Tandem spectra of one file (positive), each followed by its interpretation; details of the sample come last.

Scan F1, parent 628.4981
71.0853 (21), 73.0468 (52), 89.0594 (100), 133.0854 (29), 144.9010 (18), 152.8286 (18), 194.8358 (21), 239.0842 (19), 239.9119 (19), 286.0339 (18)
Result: C32H70NO10+; most likely C32H66O10 as [M+NH4]+. No structure assigned. The spectrum may be mixed. Observed at 45 s. Collision energy 50.

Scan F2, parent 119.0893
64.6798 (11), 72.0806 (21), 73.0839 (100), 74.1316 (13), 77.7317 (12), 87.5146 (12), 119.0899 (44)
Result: Composition C5H12NO2+; not identified further. The selected precursor is its M+1 isotope peak. Observed at 421 s. Collision energy 50.

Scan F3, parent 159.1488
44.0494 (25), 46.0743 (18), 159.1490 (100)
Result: Composition C8H19N2O+; not identified further. A better scan would help confirm this. Estimated probability 0.94. Observed at 314 s. Collision energy 50.
Peak assignments: 44.0494: C2H6N+; 159.1490: C8H19N2O+ (precursor)

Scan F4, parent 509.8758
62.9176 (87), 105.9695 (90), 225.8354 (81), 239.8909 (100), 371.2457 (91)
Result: Likely inorganic or metal-containing ion. Estimated probability 0.65. Observed at 456 s. Collision energy 50.

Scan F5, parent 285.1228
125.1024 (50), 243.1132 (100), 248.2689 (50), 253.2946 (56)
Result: Tentative composition C16H17N2O3+. Much of the strong signal is not assigned to this ion. Observed at 51 s. Collision energy 50.

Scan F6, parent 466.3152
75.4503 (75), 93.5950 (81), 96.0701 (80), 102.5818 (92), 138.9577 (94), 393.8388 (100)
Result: Tentative composition C26H44NO6+. Much of the strong signal is not assigned to this ion. Observed at 111 s. Collision energy 50.

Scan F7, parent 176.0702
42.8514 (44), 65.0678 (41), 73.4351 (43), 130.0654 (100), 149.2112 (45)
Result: Composition C10H10NO2+; not identified further. A better scan would help confirm this. Much of the strong signal is not assigned to this ion. Observed at 55 s. Collision energy 50.

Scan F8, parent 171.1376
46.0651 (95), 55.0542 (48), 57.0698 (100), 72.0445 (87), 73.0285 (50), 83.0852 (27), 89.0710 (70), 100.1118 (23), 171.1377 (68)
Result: C10H19O2+; most likely C10H18O2 as [M+H]+. No structure assigned. The spectrum may be mixed. Observed at 49 s. Collision energy 50.

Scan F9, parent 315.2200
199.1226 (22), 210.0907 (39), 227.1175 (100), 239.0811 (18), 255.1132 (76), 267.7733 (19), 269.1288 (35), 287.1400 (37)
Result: Composition C13H32NO7+; not identified further. The selected precursor is its M+1 isotope peak. The spectrum may be mixed. Observed at 56 s. Collision energy 50.

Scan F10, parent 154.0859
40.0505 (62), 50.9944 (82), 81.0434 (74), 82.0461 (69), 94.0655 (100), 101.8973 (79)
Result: Composition C8H12NO2+; not identified further. Much of the strong signal is not assigned to this ion. Observed at 56 s. Collision energy 50.

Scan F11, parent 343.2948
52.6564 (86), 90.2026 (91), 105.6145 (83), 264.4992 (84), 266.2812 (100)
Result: Composition C19H39N2O3+; not identified further. A better scan would help confirm this. Much of the strong signal is not assigned to this ion. Observed at 58 s. Collision energy 50.

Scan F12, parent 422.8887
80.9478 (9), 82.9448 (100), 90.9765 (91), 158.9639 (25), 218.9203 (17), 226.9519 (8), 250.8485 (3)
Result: Likely inorganic or metal-containing ion. Estimated probability 0.65. The spectrum may be mixed. Observed at 512 s. Collision energy 50.

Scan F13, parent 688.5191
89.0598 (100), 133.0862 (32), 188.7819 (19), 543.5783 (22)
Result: [M+NH4]+ of C34H70O12; a weak lead is CCCCCCCCCCCCOCCOCCOCCOCCOCCOCCOCCOCCOCCOCCOCCO or something close to it. Estimated probability 0.51. Observed at 46 s. Collision energy 50.
Peak assignments: 89.0598: C4H9O2+; 133.0862: C6H13O3+
Ranked candidates for C34H70O12 [M+NH4]+: CCCCCCCCCCCCOCCOCCOCCOCCOCCOCCOCCOCCOCCOCCOCCO (0.28); CCCCCCCOCCOCCOCCOCCOCCOCCOCCOCCOCCOCCOCCOCCCCC (0.03); CCCCCCOCCOCCOCCOCCOCCOCCOCCOCCOCCOCCOCCOCCCCCC (0.03); something else (0.66)

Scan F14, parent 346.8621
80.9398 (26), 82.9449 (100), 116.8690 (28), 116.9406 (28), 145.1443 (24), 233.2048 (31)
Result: Likely inorganic or metal-containing ion. Estimated probability 0.65. Observed at 511 s. Collision energy 50.

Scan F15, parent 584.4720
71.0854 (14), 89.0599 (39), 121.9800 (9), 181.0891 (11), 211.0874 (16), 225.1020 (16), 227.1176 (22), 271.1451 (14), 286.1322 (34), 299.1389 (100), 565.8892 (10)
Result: Composition C30H66NO9+; not identified further. A better scan would help confirm this. The spectrum may be mixed. Observed at 46 s. Collision energy 50.

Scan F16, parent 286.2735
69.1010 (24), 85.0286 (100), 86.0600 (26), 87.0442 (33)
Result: [M+H]+ of C17H35NO2; a weak lead is CCCCCCCCCCCCCNCCCC(=O)O or something close to it. Estimated probability 0.60. The spectrum may be mixed. Observed at 56 s. Collision energy 50.
Peak assignments: 85.0286: C4H5O2+; 86.0600: C4H8NO+; 87.0442: C4H7O2+
Ranked candidates for C17H35NO2 [M+H]+: CCCCCCCCCCCCCNCCCC(=O)O (0.60); CCCCCCCCCCCCCNC(C)(C)C(=O)O (0.07); 4-(11-methyldodecylamino)butanoic acid, CC(C)CCCCCCCCCCNCCCC(=O)O (0.05); something else (0.28)

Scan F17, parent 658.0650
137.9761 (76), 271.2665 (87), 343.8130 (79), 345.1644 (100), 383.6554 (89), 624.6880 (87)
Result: Likely inorganic or metal-containing ion. Estimated probability 0.65. Observed at 503 s. Collision energy 50.

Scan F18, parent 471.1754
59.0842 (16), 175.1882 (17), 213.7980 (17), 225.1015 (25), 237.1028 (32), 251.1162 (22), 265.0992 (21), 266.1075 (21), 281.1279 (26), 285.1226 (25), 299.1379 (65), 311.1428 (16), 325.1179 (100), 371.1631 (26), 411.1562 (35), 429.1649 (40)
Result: Losses from the precursor: C2H2O to 429.1649, C6H10O4 to 325.1179. Observed at 52 s. Collision energy 50.

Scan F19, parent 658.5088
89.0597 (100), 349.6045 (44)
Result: C33H72NO11+; most likely C33H68O11 as [M+NH4]+. No structure assigned. Class: Organooxygen compounds. A better scan would help confirm this. Estimated probability 0.92. Observed at 47 s. Collision energy 50.
Peak assignments: 89.0597: C4H9O2+
Ranked candidates for C33H68O11 [M+NH4]+: C13-Alcohol-10-ethoxylate, CCCCCCCCCCCCCOCCOCCOCCOCCOCCOCCOCCOCCOCCOCCO (0.47); CC(C)CCCCCCCCCCOCCOCCOCCOCCOCCOCCOCCOCCOCCOCCO (0.05); something else (0.48)

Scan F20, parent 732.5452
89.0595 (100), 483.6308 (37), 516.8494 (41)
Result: [M+NH4]+ of C36H74O13; a weak lead is CCCCCCCCCCCCOCCOCCOCCOCCOCCOCCOCCOCCOCCOCCOCCOCCO or something close to it. Class: Organooxygen compounds. A better scan would help confirm this. Estimated probability 0.54. Observed at 47 s. Collision energy 50.
Peak assignments: 89.0595: C4H9O2+
Ranked candidates for C36H74O13 [M+NH4]+: CCCCCCCCCCCCOCCOCCOCCOCCOCCOCCOCCOCCOCCOCCOCCOCCO (0.54); CCCCCCCCCCCCC(O)COCCOCCOCCOCCOCCOCCOCCOCCOCCOCCOCCO (0.03); something else (0.43)

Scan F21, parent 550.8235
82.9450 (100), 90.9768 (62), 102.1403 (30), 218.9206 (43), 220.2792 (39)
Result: Likely inorganic or metal-containing ion. Estimated probability 0.65. Observed at 511 s. Collision energy 50.

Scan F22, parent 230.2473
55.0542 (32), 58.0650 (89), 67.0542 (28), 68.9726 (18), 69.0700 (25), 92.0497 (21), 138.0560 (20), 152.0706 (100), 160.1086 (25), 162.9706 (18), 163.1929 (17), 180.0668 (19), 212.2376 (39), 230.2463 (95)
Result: C14H32NO+; most likely C14H31NO as [M+H]+. No structure assigned. Observed at 55 s. Collision energy 50.

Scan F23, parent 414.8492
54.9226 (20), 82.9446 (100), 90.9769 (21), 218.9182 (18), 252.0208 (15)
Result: Likely inorganic or metal-containing ion. Estimated probability 0.65. Observed at 511 s. Collision energy 50.

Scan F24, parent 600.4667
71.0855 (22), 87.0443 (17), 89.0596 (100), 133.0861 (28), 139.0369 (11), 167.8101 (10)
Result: Likely Polidocanol, CCCCCCCCCCCCOCCOCCOCCOCCOCCOCCOCCOCCOCCO or a close isomer (C30H62O10, [M+NH4]+). Class: Organooxygen compounds. Estimated probability 0.72. Observed at 45 s. Collision energy 50.
Peak assignments: 71.0855: C5H11+; 87.0443: C4H7O2+; 89.0596: C4H9O2+; 133.0861: C6H13O3+
Ranked candidates for C30H62O10 [M+NH4]+: Polidocanol, CCCCCCCCCCCCOCCOCCOCCOCCOCCOCCOCCOCCOCCO (0.72); something else (0.28)

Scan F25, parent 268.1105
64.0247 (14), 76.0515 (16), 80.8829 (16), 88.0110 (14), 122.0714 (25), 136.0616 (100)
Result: Small ions: 122.0714 C6H8N3+. Observed at 342 s. Collision energy 50.

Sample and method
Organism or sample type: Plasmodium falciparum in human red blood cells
MS platform: Thermo Orbitrap Exploris 240
Run details: health: infected; material: red blood cells; dose: 41 µM; time: 8 h; strain: PfD7-GFP; chromatography: HILIC; Atlantis Premier BEH Z-HILIC (100 x 2.1mm, 1.7um)
Project: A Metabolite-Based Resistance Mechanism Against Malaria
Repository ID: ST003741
